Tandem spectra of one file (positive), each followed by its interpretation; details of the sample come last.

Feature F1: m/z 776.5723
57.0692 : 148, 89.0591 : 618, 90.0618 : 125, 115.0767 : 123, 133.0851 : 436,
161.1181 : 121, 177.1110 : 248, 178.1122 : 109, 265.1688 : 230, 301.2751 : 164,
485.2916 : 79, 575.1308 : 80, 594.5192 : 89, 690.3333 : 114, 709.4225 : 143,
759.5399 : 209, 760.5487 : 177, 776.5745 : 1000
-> Ion formula probably C38H82NO14+. Observed at 10.7 min.

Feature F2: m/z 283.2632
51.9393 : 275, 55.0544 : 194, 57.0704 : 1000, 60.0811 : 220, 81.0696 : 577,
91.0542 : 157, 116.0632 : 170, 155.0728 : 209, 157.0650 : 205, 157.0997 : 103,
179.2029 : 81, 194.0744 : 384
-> Ion formula probably C18H35O2+. Confidence 0.89. Observed at 10.8 min.
Structure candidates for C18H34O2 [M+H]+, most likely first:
  11E-Hexadecenyl acetate, CCCCC=CCCCCCCCCCCOC(C)=O, p=0.14
  7-Hexadecenyl acetate, CCCCCCCCC=CCCCCCCOC(C)=O, p=0.11
  9E-hexadecenyl acetate, CCCCCCC=CCCCCCCCCOC(C)=O, p=0.10
  10Z-Hexadecenyl acetate, CCCCCC=CCCCCCCCCCOC(C)=O, p=0.06
  8E-Hexadecenyl acetate, CCCCCCCC=CCCCCCCCOC(C)=O, p=0.06
  something else, p=0.53
Fragment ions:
  91.0542 C7H7+
  81.0696 C6H9+
  57.0704 C4H9+
  55.0544 C4H7+

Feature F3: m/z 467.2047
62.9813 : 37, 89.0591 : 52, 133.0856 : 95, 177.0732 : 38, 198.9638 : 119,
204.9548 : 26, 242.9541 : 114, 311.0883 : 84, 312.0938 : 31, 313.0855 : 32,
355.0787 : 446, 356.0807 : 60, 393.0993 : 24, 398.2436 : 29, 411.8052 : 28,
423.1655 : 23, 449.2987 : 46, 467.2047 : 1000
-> Ion formula probably C25H32NaO7+. Confidence 0.58. Observed at 10.8 min.
Fragment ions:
  467.2047 C25H32NaO7+ (precursor)
  355.0787 C17H16NaO7+
  311.0883 C16H16NaO5+

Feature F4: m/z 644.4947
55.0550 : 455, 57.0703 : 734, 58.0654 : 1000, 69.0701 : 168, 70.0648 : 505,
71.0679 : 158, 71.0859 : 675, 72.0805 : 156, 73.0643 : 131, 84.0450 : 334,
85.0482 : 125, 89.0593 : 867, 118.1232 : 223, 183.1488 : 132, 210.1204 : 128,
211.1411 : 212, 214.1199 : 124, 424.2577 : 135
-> Composition C32H70NO11+; not identified further. A better scan would help confirm this. Confidence 0.96. Observed at 10.8 min.
Fragment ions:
  89.0593 C4H9O2+
  73.0643 C4H9O+
  71.0859 C5H11+
  69.0701 C5H9+
  57.0703 C4H9+
  55.0550 C4H7+

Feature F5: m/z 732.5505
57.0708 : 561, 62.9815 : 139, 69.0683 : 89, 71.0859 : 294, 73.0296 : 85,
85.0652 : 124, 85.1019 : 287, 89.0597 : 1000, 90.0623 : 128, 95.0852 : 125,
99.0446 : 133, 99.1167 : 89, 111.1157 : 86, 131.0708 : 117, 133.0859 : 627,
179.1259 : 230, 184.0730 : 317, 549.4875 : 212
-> Small ions: 133.0859 C6H13O3+, 131.0708 C6H11O3+, 99.1167 C7H15+, 95.0852 C7H11+, 89.0597 C4H9O2+, 85.0652 C5H9O+, 71.0859 C5H11+. Possible markers: 133.0859 (polyethylene glycol unit), 89.0597 (polyethylene glycol unit). No formula scored well. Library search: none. Observed at 10.8 min.

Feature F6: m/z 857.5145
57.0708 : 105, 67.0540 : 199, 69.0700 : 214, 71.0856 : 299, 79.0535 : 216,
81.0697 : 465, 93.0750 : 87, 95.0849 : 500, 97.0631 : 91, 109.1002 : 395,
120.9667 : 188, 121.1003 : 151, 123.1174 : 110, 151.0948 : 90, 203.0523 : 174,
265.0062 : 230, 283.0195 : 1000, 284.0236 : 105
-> Ion C43H79NaO13P+, likely [M+Na]+ of C43H79O13P; structure open. Class: Glycerophospholipids. Confidence 0.75. Observed at 10.8 min.
Fragment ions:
  283.0195 C6H13NaO9P+
  203.0523 C6H12NaO6+
  123.1174 C9H15+
  121.1003 C9H13+
  97.0631 C4H10NaO+
  95.0849 C7H11+
  81.0697 C6H9+
  79.0535 C6H7+
  71.0856 C5H11+
  69.0700 C5H9+
  67.0540 C5H7+
  57.0708 C4H9+

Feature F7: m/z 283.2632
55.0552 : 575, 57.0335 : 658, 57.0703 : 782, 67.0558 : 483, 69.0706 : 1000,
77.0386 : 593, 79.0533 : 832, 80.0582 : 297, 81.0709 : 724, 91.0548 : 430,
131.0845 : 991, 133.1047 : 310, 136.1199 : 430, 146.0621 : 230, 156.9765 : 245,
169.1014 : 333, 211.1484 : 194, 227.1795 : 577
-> Ion C18H35O2+, likely [M+H]+ of C18H34O2; structure open. Observed at 10.8 min.

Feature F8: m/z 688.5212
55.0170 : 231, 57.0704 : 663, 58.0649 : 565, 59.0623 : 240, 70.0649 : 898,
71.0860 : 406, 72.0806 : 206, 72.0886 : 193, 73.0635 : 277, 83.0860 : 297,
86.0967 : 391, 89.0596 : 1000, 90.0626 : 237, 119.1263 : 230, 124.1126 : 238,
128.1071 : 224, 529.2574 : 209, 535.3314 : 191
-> Ion formula probably C34H74NO12+. A better scan would help confirm this. Confidence 0.74. Observed at 10.7 min.
Fragment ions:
  89.0596 C4H9O2+
  83.0860 C6H11+
  71.0860 C5H11+
  57.0704 C4H9+
  55.0170 C3H3O+

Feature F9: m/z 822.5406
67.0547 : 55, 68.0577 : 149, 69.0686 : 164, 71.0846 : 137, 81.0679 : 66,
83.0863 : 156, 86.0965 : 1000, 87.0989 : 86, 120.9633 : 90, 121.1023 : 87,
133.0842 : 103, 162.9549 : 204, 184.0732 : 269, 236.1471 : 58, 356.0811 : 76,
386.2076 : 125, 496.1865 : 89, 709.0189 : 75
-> Small ions: 86.0965 C5H12N+, 67.0547 C5H7+. No formula scored well. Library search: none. Observed at 10.8 min.

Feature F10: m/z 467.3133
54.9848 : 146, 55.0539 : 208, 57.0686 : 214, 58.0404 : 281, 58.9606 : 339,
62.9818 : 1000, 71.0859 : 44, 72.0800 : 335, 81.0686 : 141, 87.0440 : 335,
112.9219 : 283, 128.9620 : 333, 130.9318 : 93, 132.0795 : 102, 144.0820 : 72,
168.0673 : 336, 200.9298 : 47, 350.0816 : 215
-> Ion formula probably C23H48O7P+. A better scan would help confirm this. Much of the strong signal is not assigned to this ion. Observed at 10.7 min.

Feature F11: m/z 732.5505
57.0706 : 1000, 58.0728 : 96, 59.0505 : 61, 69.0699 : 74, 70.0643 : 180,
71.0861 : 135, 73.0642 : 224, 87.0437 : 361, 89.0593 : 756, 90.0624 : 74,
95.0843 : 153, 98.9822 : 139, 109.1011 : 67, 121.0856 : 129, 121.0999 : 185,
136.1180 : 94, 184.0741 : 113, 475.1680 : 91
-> [M+NH4]+ of C36H74O13; a weak lead is CCCCCCCCCCCCOCCOCCOCCOCCOCCOCCOCCOCCOCCOCCOCCOCCO or something close to it. A better scan would help confirm this. Confidence 0.50. Observed at 10.7 min.
Structure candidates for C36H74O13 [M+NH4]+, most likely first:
  CCCCCCCCCCCCOCCOCCOCCOCCOCCOCCOCCOCCOCCOCCOCCOCCO, p=0.32
  CCCCCCCOCCOCCOCCOCCOCCOCCOCCOCCOCCOCCOCCOCCOCCCCC, p=0.04
  CCCCCCCCOCCOCCOCCOCCOCCOCCOCCOCCOCCOCCOCCOCCOCCCC, p=0.03
  CCCCCCOCCOCCOCCOCCOCCOCCOCCOCCOCCOCCOCCOCCOCCCCCC, p=0.03
  something else, p=0.58
Fragment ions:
  121.0856 C5H13O3+
  109.1011 C8H13+
  89.0593 C4H9O2+
  87.0437 C4H7O2+
  73.0642 C4H9O+
  71.0861 C5H11+
  69.0699 C5H9+
  57.0706 C4H9+

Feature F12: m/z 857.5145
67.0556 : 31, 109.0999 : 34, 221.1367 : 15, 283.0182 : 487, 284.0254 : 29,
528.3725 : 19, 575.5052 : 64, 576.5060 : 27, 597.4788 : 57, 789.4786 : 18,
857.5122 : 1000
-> Ion C43H79NaO13P+, likely [M+Na]+ of C43H79O13P; structure open. Class: Glycerophospholipids. A better scan would help confirm this. Confidence 0.92. Observed at 10.8 min.
Fragment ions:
  857.5122 C43H79NaO13P+ (precursor)
  575.5052 C37H67O4+
  283.0182 C6H13NaO9P+

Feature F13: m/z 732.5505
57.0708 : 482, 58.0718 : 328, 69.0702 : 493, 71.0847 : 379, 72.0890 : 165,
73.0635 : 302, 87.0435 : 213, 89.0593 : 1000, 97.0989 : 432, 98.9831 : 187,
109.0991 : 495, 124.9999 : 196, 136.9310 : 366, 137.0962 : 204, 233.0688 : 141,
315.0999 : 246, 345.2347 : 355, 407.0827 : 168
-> Ion formula probably C36H78NO13+. A better scan would help confirm this. Observed at 10.8 min.

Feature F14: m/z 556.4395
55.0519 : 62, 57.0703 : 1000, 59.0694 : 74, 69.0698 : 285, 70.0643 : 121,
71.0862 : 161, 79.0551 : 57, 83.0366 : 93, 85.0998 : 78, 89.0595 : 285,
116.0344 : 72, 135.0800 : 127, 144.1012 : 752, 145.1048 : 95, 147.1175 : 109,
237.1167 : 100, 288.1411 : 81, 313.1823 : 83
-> Ion formula probably C32H62NO4S+. Confidence 0.63. Observed at 10.9 min.
Fragment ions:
  313.1823 C17H29O3S+
  147.1175 C11H15+
  144.1012 C7H14NO2+
  135.0800 C9H11O+
  116.0344 C4H6NO3+
  79.0551 C6H7+
  71.0862 C5H11+
  70.0643 C4H8N+
  69.0698 C5H9+
  57.0703 C4H9+

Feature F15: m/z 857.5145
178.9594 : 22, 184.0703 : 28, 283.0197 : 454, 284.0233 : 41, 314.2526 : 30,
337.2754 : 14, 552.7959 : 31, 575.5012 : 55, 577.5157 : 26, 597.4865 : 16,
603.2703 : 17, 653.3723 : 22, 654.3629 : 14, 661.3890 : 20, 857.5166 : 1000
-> Likely the lipid PI 34:2 (C43H79O13P, [M+Na]+). Confidence 0.70. Observed at 10.8 min.
Fragment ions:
  857.5166 C43H79NaO13P+ (precursor)
  577.5157 C35H70NaO4+
  575.5012 C35H68NaO4+
  283.0197 C6H13NaO9P+

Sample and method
Organism: Tolypocladium inflatum
Acquired on: 6545 Q-TOF LC/MS
Preparation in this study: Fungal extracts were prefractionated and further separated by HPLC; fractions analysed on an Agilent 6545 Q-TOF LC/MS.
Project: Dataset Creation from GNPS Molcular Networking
